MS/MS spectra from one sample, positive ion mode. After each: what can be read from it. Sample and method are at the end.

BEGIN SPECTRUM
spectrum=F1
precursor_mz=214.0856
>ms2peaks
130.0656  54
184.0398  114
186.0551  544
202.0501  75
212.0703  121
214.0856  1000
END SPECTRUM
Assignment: Best ion formula, uncertain: C13H12NO2+. RT 1.4 min.
Possible structures for C13H11NO2 [M+H]+ (probability): 9-ethylfuro[2,3-b]quinolin-4-one, CCn1c2ccccc2c(=O)c2ccoc21: 0.45; other: 0.55
Peak formulas, by exact mass: m/z 214.0856 precursor; m/z 186.0551 C11H8NO2+ (C2H4 lost); m/z 184.0398 C11H6NO2+ (C2H6 lost); m/z 130.0656 C9H8N+ (C4H4O2 lost)

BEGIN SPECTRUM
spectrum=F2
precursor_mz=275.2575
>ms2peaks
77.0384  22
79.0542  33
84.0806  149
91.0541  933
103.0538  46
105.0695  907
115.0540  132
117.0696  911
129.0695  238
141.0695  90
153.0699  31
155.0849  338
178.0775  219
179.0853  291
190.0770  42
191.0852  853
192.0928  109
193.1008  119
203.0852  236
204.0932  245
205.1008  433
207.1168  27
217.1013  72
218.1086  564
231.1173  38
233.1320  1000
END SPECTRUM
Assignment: No confident formula. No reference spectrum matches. RT 7.9 min.

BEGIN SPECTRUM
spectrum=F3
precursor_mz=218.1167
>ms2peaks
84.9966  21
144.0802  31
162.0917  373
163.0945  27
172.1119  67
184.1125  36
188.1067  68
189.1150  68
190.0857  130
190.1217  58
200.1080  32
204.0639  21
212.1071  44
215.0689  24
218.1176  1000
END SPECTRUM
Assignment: Tentatively O=Cc1cc2c3c(c1O)CCCN3CCC2 (C13H15NO2, [M+H]+). RT 9.5 min.
Possible structures for C13H15NO2 [M+H]+ (probability): O=Cc1cc2c3c(c1O)CCCN3CCC2: 0.53; O=CN1CCCc2ccc3c(c21)CCCO3 (in silico): 0.03; O=COc1cc2c3c(c1)CCCN3CCC2 (in silico): 0.03; other: 0.41
Peak formulas, by exact mass: m/z 218.1176 precursor; m/z 200.1080 C13H14NO+ (H2O lost); m/z 190.1217 C12H16NO+ (CO lost); m/z 190.0857 C11H12NO2+ (C2H4 lost); m/z 188.1067 C12H14NO+ (CH2O lost); m/z 172.1119 C12H14N+ (CH2O2 lost); m/z 162.0917 C10H12NO+ (C3H4O lost); m/z 144.0802 C10H10N+ (C3H6O2 lost)

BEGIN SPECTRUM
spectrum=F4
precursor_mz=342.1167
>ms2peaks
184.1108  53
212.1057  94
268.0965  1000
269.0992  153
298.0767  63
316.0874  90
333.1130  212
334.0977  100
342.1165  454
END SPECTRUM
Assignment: Tentative formulas, best first: C19H20NO3S+ 0.15. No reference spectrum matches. RT 9.6 min.

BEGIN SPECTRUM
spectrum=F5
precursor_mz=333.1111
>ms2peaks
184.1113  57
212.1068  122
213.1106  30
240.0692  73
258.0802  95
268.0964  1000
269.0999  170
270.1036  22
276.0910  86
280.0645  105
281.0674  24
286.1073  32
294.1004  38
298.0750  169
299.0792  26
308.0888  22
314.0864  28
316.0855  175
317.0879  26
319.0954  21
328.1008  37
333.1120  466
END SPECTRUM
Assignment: Likely metal adduct ion. RT 9.6 min.

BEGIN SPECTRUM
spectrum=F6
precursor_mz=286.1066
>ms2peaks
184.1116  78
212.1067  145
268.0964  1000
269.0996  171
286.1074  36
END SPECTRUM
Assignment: [M+H]+ of C16H15NO4, probably Coumarin 343, O=C(O)c1cc2cc3c4c(c2oc1=O)CCCN4CCC3. Class: Coumarins and derivatives. RT 9.6 min.
Possible structures for C16H15NO4 [M+H]+ (probability): Coumarin 343, O=C(O)c1cc2cc3c4c(c2oc1=O)CCCN4CCC3: 0.82; other: 0.18
Peak formulas, by exact mass: m/z 286.1074 precursor; m/z 268.0964 C16H14NO3+ (H2O lost); m/z 212.1067 C14H14NO+ (C2H2O3 lost); m/z 184.1116 C13H14N+ (C3H2O4 lost)

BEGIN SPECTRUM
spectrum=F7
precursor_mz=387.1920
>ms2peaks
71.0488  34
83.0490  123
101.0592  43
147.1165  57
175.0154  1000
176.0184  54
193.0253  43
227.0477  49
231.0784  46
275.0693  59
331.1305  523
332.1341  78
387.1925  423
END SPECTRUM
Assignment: Best ion formula, uncertain: C21H27N2O5+. RT 10.0 min.

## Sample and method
Instrument: impact II
Method: positive mode, impact II
Run type: standard
Dataset: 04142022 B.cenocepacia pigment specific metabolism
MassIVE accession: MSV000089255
